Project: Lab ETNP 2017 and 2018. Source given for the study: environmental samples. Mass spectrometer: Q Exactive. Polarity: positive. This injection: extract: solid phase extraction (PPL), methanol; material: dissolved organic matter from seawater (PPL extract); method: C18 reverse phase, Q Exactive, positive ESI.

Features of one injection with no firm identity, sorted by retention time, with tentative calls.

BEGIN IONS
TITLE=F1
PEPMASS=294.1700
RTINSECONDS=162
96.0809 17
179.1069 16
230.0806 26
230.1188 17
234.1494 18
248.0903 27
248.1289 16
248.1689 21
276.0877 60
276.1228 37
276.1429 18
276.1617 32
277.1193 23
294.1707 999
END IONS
Composition C16H24NO4+; not identified further. A better scan would help confirm this.

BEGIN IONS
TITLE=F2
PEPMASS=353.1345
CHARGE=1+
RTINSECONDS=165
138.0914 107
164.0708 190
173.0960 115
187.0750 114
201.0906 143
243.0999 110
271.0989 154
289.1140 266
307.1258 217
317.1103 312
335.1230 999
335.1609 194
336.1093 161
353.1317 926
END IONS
Losses from the precursor: H2O to 335.1230. Fragments with one fitting formula: 138.0914 C8H12NO+.

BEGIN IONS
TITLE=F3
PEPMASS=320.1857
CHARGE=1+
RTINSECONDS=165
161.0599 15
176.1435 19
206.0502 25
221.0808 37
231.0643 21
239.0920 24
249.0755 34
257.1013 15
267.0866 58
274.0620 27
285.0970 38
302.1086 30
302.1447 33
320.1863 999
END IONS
Ion formula probably C18H26NO4+. A better scan would help confirm this.

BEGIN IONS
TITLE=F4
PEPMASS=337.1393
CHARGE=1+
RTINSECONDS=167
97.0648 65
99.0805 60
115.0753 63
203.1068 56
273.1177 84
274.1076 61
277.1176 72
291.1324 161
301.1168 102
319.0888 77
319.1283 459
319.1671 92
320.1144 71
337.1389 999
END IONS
Ion formula probably C16H21N2O6+. Estimated probability 0.85.

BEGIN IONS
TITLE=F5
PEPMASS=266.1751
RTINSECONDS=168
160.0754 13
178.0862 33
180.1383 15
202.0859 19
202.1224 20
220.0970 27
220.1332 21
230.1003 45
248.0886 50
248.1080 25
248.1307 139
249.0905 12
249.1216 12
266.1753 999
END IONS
Ion formula probably C15H24NO3+.

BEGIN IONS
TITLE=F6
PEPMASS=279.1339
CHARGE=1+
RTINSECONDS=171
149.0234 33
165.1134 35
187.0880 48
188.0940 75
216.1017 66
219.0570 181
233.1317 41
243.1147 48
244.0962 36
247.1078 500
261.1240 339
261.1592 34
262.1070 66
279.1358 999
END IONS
Ion formula probably C14H19N2O4+. Estimated probability 0.76.

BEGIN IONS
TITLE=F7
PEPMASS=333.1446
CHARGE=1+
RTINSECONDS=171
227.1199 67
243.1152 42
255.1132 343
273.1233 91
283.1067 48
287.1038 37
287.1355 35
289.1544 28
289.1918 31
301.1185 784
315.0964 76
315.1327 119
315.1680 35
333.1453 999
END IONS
C17H21N2O5+; most likely C17H20N2O5 as [M+H]+. No structure assigned. A better scan would help confirm this. Estimated probability 0.79.

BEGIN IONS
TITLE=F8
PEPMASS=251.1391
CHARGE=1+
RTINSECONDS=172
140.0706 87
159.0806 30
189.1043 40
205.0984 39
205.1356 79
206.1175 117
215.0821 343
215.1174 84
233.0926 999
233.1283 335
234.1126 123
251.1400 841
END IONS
Fragment formulas: 234.1126 C13H16NO3+, 233.1283 C13H17N2O2+, 215.1174 C13H15N2O+, 206.1175 C12H16NO2+, 140.0706 C7H10NO2+. C13H19N2O3+; most likely C13H18N2O3 as [M+H]+. No structure assigned.

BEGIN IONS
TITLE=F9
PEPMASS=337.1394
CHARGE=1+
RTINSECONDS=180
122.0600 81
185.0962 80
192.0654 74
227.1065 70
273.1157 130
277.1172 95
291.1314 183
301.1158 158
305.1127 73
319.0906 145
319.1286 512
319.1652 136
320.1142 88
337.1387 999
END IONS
Ion formula probably C16H21N2O6+. Estimated probability 0.85.

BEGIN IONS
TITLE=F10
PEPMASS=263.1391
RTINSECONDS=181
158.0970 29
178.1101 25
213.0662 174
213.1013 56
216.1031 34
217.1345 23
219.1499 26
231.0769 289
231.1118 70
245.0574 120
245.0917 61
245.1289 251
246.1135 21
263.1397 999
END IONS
Ion formula probably C14H19N2O3+.

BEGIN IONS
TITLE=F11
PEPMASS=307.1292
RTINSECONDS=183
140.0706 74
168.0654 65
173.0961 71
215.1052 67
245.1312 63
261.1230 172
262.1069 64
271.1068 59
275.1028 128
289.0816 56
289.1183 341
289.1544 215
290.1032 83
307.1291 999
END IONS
Ion formula probably C15H19N2O5+. Estimated probability 0.85.

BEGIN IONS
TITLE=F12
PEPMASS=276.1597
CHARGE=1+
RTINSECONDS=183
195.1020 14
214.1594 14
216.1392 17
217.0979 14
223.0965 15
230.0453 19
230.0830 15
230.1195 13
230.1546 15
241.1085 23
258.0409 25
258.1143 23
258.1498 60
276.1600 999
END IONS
Assigned ions: 258.1498 C16H20NO2+, 230.1546 C15H20NO+, 216.1392 C14H18NO+, 214.1594 C15H20N+, 195.1020 C11H15O3+. Ion formula probably C16H22NO3+. Estimated probability 0.88.

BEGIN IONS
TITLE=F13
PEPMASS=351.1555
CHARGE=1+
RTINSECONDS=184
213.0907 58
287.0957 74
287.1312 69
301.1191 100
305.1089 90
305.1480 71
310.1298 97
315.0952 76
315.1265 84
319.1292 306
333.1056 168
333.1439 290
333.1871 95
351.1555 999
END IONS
Main product ions: 333.1439 C17H21N2O5+, 319.1292 C16H19N2O5+, 301.1191 C16H17N2O4+. Ion formula probably C17H23N2O6+. Estimated probability 0.85.

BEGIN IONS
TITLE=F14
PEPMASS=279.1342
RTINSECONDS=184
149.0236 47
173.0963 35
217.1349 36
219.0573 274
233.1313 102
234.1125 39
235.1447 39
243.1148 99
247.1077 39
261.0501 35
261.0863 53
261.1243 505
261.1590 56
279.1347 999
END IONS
Ion formula probably C14H19N2O4+. A better scan would help confirm this.

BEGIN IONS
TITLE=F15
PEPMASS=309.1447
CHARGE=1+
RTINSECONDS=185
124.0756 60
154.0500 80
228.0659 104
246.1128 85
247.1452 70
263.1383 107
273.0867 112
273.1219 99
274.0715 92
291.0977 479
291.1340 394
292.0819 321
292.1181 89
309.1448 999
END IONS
Composition C15H21N2O5+; not identified further. A better scan would help confirm this. Estimated probability 0.97.

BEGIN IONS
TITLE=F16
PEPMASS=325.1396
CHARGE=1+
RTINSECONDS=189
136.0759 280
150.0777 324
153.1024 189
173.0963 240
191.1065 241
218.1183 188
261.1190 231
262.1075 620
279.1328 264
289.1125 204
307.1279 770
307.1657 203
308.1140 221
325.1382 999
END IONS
Assigned ions: 308.1140 C15H18NO6+, 262.1075 C14H16NO4+, 191.1065 C12H15O2+, 173.0963 C12H13O+, 153.1024 C8H13N2O+, 136.0759 C8H10NO+. Composition C15H21N2O6+; not identified further. Estimated probability 0.99.

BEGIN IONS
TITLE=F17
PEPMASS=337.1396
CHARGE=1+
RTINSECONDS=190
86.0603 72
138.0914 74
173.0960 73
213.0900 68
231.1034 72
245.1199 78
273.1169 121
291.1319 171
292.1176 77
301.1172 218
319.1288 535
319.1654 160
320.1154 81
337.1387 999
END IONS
Ion formula probably C16H21N2O6+.

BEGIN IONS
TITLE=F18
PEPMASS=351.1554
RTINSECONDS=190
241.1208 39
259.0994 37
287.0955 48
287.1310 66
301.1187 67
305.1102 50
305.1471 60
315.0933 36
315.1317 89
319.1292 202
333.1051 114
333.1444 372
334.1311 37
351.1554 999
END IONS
Ion formula probably C17H23N2O6+. Estimated probability 0.85.

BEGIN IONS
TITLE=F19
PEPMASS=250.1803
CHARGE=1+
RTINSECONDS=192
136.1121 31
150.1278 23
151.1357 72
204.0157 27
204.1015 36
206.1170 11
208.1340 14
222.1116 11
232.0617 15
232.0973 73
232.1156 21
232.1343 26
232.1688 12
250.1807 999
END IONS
Ion formula probably C15H24NO2+.

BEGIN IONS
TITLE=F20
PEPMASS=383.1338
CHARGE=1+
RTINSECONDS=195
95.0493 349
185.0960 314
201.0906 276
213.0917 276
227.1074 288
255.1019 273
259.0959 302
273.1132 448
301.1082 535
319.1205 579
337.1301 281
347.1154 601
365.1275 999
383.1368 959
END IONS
Fragments with one fitting formula: 95.0493 C6H7O+.

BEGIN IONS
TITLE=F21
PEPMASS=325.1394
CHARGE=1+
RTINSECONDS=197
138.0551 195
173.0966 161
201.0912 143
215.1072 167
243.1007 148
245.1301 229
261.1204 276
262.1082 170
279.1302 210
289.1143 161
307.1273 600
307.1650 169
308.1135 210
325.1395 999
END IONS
Composition C15H21N2O6+; not identified further. Estimated probability 1.00.

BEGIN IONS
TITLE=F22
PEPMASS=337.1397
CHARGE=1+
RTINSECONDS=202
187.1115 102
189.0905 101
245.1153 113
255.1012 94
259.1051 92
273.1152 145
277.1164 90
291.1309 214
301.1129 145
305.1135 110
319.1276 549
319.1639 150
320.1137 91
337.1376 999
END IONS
Losses from the precursor: NH3 to 320.1137, CH4O to 305.1135.

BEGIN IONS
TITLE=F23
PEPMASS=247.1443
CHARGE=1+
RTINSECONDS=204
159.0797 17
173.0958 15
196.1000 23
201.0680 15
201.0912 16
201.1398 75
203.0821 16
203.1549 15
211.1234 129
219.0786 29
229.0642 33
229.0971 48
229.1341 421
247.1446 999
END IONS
Composition C14H19N2O2+; not identified further. A better scan would help confirm this. Estimated probability 0.97.

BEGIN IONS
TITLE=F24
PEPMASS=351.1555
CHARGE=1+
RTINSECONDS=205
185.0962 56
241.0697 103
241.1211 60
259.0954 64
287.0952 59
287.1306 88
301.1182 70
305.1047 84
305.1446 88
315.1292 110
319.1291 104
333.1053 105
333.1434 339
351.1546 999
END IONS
Peaks explained: 319.1291 C16H19N2O5+, 301.1182 C16H17N2O4+, 185.0962 C13H13O+. Ion formula probably C17H23N2O6+.

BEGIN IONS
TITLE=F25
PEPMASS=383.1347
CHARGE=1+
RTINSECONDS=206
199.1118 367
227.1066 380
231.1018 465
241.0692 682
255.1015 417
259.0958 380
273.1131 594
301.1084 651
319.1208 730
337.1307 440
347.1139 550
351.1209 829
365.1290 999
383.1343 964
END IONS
C18H23O9+; most likely C18H22O9 as [M+H]+. No structure assigned. Estimated probability 0.91.

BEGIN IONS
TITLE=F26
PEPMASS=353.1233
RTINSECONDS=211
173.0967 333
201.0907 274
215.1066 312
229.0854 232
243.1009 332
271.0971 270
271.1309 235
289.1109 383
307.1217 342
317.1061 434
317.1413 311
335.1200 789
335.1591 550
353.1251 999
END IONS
Peaks explained: 271.0971 C16H15O4+, 243.1009 C15H15O3+, 229.0854 C14H13O3+, 215.1066 C14H15O2+, 201.0907 C13H13O2+, 173.0967 C12H13O+. Ion formula probably C17H21O8+. Estimated probability 0.60.

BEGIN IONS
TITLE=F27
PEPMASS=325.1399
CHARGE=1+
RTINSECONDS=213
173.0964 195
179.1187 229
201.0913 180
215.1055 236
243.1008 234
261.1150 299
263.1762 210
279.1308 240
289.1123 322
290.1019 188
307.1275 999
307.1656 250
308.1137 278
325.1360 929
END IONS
Losses from the precursor: NH3 to 308.1137, H2O + NH3 to 290.1019.

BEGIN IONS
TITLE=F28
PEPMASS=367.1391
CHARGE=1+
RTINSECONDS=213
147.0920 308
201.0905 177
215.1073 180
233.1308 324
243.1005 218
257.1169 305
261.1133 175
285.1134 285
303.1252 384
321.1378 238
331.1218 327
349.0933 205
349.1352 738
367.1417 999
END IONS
Composition C18H23O8+; not identified further. A better scan would help confirm this.

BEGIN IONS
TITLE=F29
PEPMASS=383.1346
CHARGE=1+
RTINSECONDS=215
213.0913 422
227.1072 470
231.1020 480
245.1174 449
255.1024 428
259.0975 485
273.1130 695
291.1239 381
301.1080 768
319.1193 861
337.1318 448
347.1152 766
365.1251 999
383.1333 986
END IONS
Peaks explained: 301.1080 C17H17O5+, 273.1130 C16H17O4+. C18H23O9+; most likely C18H22O9 as [M+H]+. No structure assigned. Estimated probability 0.92.
